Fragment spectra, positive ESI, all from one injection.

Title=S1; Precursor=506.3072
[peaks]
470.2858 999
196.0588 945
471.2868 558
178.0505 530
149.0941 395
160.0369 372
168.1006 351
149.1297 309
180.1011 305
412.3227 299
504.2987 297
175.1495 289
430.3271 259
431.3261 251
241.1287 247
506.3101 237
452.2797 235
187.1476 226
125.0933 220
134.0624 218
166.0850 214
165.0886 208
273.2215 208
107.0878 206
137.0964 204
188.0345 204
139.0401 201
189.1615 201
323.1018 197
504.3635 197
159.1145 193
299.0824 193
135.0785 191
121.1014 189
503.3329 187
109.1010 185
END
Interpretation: Losses from the precursor: 2 H2O to 470.2858. Small ions: 137.0964 C9H13O+, 121.1014 C9H13+, 109.1010 C8H13+. No formula scored well. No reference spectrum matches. Eluted at 397 s.

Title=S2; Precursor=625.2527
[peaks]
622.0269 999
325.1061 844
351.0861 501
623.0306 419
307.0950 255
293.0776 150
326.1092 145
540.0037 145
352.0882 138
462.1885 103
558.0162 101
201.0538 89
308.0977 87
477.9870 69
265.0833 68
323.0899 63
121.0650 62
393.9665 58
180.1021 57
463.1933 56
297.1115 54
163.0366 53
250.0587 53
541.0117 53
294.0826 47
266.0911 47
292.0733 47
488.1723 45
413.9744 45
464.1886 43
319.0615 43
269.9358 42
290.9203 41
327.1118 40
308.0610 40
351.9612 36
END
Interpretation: Ion formula C36H37N2O8+; adduct and structure open. Eluted at 398 s.

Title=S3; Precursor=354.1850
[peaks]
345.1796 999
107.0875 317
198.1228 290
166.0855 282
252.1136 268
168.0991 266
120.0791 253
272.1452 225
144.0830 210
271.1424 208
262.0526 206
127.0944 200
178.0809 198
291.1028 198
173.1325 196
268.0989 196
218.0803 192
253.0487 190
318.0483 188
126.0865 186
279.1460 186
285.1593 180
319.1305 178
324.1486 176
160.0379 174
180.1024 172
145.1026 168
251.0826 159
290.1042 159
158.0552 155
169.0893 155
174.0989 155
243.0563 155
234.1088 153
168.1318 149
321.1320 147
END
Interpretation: Small ions: 173.1325 C13H17+. No formula scored well. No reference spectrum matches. Eluted at 402 s.

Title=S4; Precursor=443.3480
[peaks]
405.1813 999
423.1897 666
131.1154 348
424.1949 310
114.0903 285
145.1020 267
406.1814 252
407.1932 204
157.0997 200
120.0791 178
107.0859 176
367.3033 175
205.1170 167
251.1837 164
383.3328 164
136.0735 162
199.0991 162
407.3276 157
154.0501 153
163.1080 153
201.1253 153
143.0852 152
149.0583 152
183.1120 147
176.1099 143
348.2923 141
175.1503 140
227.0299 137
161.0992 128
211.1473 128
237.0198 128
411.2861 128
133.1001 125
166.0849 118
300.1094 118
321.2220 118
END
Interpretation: Losses from the precursor: 2 H2O to 407.3276. Small ions: 154.0501 C7H8NO3+, 143.0852 C11H11+, 133.1001 C10H13+, 107.0859 C8H11+. No formula scored well. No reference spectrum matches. Eluted at 407 s.

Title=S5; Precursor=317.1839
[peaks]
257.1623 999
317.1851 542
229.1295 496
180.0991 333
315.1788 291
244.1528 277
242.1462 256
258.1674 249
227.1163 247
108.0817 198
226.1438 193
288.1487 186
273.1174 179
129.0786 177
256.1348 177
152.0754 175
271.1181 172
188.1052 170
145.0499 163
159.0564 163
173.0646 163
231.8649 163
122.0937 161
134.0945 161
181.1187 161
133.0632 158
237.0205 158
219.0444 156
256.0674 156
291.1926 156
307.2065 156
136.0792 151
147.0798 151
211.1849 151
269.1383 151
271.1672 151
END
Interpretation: Ion formula probably C18H25N2O3+. This scan alone may not settle the call. Much of the strong signal is not assigned to this ion. Eluted at 407 s.

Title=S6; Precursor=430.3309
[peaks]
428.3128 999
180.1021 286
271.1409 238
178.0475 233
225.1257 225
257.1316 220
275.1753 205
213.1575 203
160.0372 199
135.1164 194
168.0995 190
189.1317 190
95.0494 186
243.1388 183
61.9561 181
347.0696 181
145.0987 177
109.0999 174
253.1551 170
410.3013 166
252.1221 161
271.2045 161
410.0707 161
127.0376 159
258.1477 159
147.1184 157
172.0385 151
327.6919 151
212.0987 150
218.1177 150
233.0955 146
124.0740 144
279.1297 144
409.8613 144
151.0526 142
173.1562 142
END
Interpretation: Ion formula probably C27H44NO3+. Much of the strong signal is not assigned to this ion. Eluted at 408 s.

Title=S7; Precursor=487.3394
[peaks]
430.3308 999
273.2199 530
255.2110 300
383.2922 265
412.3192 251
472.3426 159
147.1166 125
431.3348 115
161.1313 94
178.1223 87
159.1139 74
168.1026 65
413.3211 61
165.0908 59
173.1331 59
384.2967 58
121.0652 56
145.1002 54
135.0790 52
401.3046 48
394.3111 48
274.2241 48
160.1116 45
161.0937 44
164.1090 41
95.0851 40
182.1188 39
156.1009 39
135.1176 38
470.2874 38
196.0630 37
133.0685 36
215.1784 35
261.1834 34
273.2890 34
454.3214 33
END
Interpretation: Ion formula probably C30H47O5+. This scan alone may not settle the call. Eluted at 410 s.

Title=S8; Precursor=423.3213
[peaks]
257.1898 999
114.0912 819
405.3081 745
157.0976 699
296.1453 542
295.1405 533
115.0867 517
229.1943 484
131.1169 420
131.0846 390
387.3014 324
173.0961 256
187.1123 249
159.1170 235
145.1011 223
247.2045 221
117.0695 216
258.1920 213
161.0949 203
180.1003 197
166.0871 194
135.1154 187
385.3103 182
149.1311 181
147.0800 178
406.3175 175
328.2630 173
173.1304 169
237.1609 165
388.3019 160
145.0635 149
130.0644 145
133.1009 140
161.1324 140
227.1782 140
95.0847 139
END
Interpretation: Ion formula probably C24H43N2O4+. This ion alone may not settle the call. Confidence 0.60. Eluted at 414 s.
Peak formulas, by exact mass: 95.0847: C7H11+ | 114.0912: C6H12NO+ | 115.0867: C5H11N2O+ | 117.0695: C9H9+ | 130.0644: C9H8N+ | 131.0846: C10H11+ | 131.1169: C6H15N2O+ | 133.1009: C10H13+ | 145.0635: C10H9O+ | 145.1011: C11H13+ | 147.0800: C10H11O+ | 149.1311: C11H17+ | 157.0976: C7H13N2O2+ | 159.1170: C12H15+ | 161.0949: C11H13O+ | 161.1324: C12H17+ | 173.0961: C12H13O+ | 227.1782: C17H23+ (C7H20N2O4 lost) | 229.1943: C17H25+ (C7H18N2O4 lost) | 247.2045: C17H27O+ (C7H16N2O3 lost) | 328.2630: C22H34NO+ (C2H9NO3 lost) | 387.3014: C24H39N2O2+ (2 H2O lost) | 405.3081: C24H41N2O3+ (H2O lost) | 406.3175: C24H42N2O3+•

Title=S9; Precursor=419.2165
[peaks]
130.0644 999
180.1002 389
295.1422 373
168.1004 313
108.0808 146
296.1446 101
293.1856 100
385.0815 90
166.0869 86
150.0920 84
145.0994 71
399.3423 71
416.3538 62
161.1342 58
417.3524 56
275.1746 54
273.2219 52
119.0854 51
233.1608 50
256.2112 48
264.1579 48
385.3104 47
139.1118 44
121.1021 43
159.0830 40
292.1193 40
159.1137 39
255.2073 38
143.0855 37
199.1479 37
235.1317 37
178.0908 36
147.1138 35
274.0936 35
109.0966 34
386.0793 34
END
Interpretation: Small ions: 130.0644 C9H8N+, 119.0854 C9H11+, 108.0808 C7H10N+. Commonly read as 130.0644 (indole methylene), though other structures fit. No formula scored well. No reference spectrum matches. Eluted at 419 s.

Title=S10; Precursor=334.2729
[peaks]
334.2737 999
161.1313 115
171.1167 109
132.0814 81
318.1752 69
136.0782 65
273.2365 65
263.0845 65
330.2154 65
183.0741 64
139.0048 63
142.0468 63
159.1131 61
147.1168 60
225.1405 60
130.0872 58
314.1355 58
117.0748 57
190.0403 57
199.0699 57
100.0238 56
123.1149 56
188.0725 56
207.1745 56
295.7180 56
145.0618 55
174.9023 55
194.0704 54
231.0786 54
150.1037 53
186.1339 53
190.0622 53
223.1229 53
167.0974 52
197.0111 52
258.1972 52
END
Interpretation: Ion formula C21H36NO2+; adduct and structure open. Eluted at 429 s.

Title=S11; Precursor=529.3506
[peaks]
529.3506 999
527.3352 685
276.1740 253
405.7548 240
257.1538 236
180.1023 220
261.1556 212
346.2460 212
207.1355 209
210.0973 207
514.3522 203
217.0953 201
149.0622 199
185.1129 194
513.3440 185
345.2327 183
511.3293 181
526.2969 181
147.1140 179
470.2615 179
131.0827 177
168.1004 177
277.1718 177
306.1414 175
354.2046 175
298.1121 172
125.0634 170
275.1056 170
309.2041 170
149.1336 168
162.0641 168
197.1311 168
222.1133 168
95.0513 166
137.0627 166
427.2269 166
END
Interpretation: No formula scored well. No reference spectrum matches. Eluted at 432 s.

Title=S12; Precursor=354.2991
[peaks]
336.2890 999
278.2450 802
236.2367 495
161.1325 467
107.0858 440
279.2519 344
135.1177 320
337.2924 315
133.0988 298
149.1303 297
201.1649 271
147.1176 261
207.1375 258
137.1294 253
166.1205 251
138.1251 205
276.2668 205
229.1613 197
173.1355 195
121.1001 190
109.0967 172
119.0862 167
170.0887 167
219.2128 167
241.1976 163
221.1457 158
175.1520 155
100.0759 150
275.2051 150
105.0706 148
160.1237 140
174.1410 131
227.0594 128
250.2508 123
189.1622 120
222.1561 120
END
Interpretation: Ion formula C21H40NO3+; adduct and structure open. Much of the strong signal is not assigned to this ion. Eluted at 442 s.

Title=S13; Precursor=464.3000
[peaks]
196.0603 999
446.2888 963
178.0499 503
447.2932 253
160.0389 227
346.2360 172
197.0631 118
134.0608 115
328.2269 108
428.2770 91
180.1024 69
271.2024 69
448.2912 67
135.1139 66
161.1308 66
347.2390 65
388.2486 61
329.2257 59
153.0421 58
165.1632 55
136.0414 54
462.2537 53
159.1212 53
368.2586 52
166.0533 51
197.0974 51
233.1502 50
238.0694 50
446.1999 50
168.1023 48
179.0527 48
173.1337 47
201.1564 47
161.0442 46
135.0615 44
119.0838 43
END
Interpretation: Ion formula probably C26H42NO6+. Confidence 0.66. Eluted at 450 s.
Peak formulas, by exact mass: 160.0389: C9H6NO2+ | 165.1632: C12H21+ | 168.1023: C9H14NO2+ | 178.0499: C9H8NO3+ | 196.0603: C9H10NO4+ | 238.0694: C11H12NO5+ | 328.2269: C21H30NO2+ (C5H12O4 lost) | 329.2257: C25H29+ (CH13NO6 lost) | 346.2360: C21H32NO3+ (C5H10O3 lost) | 368.2586: C24H34NO2+ (C2H8O4 lost) | 388.2486: C23H34NO4+ (C3H8O2 lost) | 428.2770: C26H38NO4+ (2 H2O lost) | 446.2888: C26H40NO5+ (H2O lost)

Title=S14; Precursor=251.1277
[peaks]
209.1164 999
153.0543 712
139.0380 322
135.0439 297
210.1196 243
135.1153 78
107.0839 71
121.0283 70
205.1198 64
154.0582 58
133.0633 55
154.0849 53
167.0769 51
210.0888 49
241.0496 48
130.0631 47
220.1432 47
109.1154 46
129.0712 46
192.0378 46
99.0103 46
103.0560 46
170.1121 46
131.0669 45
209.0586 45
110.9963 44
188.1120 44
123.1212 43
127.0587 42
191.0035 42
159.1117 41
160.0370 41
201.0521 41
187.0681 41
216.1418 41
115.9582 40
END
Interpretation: Losses from the precursor: C2H2O to 209.1164. Tentative formulas, best first: C14H19O4+ (score 0.92, explains 49%). The first would be C14H18O4 as [M+H]+. Under C14H19O4+: peaks explained: 209.1164 C12H17O3+, 153.0543 C8H9O3+, 139.0380 C7H7O3+, 135.0439 C8H7O2+, 121.0283 C7H5O2+. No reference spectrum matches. Eluted at 450 s.

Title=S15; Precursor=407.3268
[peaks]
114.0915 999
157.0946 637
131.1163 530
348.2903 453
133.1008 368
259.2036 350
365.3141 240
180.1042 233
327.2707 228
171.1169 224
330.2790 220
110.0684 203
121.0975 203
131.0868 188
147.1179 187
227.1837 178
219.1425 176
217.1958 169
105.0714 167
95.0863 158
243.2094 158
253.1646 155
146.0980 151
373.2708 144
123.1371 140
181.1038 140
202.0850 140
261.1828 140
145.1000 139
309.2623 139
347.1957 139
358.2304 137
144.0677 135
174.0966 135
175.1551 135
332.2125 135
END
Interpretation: Small ions: 171.1169 C13H15+, 145.1000 C11H13+, 133.1008 C10H13+, 114.0915 C6H12NO+. No formula scored well. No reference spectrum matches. Eluted at 451 s.

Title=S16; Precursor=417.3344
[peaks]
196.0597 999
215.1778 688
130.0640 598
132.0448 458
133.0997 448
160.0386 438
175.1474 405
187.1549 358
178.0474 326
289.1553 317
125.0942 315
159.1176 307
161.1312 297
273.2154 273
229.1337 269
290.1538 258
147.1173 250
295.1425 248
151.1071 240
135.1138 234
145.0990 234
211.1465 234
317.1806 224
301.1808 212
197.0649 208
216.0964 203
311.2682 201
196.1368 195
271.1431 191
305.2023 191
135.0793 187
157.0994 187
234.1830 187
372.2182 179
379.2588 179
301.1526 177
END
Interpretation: Ion formula probably C27H45O3+. Much of the strong signal is not assigned to this ion. Eluted at 456 s.

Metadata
Organisms in the study include: Homo sapiens, Rattus norvegicus
Instrument: maXis
Preparation in this study: Stool extracts, C18 reversed-phase UHPLC, Bruker maXis Impact QTOF, positive polarity LC-MS/MS.
This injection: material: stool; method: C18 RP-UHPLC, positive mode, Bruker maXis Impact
Data set: Global Stool Dataset - C18-LC-MS/MS Positive polarity
Keywords: Stool
